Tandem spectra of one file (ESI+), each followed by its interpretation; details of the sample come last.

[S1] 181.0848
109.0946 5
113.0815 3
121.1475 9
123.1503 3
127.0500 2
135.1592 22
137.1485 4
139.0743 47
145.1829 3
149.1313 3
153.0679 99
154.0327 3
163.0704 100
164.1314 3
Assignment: Tentative composition C10H13O3+. This scan alone may not settle the call. RT 674 s.

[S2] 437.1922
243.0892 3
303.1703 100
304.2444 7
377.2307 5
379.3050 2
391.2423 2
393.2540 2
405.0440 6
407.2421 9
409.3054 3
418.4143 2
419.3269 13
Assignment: Tentative composition C24H30NaO6+. Another ion of the same compound would help confirm this. RT 693 s.
Annotated peaks: 303.1703 C20H24NaO+

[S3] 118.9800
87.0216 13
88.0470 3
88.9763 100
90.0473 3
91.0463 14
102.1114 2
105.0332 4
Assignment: Reads as inorganic or metal-containing ion. This scan alone may not settle the call. RT 687 s.

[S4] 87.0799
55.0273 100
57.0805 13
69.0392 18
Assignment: Tentative composition C5H11O+. This scan alone may not settle the call. Some main peaks are unassigned, so the spectrum may be mixed. RT 719 s.

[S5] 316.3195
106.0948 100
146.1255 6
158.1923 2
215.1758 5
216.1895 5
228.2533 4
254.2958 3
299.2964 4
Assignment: Tentative composition C19H42NO2+. This scan alone may not settle the call. Some main peaks are unassigned, so the spectrum may be mixed. RT 680 s.

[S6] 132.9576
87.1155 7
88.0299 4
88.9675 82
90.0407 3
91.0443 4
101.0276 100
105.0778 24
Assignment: Reads as inorganic or metal-containing ion. This scan alone may not settle the call. RT 693 s.

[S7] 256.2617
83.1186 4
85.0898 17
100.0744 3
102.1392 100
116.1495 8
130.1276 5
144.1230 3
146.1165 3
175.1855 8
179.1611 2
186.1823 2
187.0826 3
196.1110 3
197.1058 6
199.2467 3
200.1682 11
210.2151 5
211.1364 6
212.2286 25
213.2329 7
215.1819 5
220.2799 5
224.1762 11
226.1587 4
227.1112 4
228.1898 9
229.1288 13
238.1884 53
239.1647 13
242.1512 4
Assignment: Tentative composition C16H34NO+. This scan alone may not settle the call. RT 667 s.

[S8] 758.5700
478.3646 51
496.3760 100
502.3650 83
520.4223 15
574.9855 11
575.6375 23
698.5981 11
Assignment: Tentative composition C42H81NO8P+. RT 708 s.
Annotated peaks: 478.3646 C25H53NO5P+; 496.3760 C25H55NO6P+; 502.3650 C27H53NO5P+

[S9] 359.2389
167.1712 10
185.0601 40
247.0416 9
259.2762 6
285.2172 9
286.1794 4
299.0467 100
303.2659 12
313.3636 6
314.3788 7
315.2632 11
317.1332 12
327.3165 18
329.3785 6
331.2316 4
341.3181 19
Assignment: Reads as siloxane background ion. This scan alone may not settle the call. RT 711 s.

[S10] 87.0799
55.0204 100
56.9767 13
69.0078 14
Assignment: Ion formula C5H11O+; adduct and structure open. This scan alone may not settle the call. Some main peaks are unassigned, so the spectrum may be mixed. RT 718 s.

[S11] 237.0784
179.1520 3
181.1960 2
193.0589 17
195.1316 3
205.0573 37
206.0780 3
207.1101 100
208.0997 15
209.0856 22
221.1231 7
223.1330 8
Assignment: Reads as siloxane background ion. This scan alone may not settle the call. RT 686 s.

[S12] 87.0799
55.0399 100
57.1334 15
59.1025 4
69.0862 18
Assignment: Tentative composition C5H11O+. This scan alone may not settle the call. Some main peaks are unassigned, so the spectrum may be mixed. RT 717 s.

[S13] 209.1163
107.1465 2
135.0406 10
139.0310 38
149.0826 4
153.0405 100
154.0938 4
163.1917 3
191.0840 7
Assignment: Ion formula C12H17O3+; adduct and structure open. This scan alone may not settle the call. Some main peaks are unassigned, so the spectrum may be mixed. RT 700 s.

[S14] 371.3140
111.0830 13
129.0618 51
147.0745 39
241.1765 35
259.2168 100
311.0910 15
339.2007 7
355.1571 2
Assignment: Tentative composition C22H43O4+. This scan alone may not settle the call. Some main peaks are unassigned, so the spectrum may be mixed. RT 713 s.

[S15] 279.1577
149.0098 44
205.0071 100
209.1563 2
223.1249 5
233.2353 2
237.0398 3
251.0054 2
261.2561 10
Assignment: Ion formula C16H23O4+; adduct and structure open. This scan alone may not settle the call. Some main peaks are unassigned, so the spectrum may be mixed. RT 717 s.

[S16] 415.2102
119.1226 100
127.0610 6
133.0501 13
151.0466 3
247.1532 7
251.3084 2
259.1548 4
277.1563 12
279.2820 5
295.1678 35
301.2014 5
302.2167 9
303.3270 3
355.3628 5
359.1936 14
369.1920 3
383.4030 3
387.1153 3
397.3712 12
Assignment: Tentative composition C24H31O6+. This scan alone may not settle the call. Some main peaks are unassigned, so the spectrum may be mixed. RT 694 s.

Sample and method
Species: Homo sapiens
Acquired on: LTQ Orbitrap Velos (Thermo Scientific)
Material: maternal plasma
Project: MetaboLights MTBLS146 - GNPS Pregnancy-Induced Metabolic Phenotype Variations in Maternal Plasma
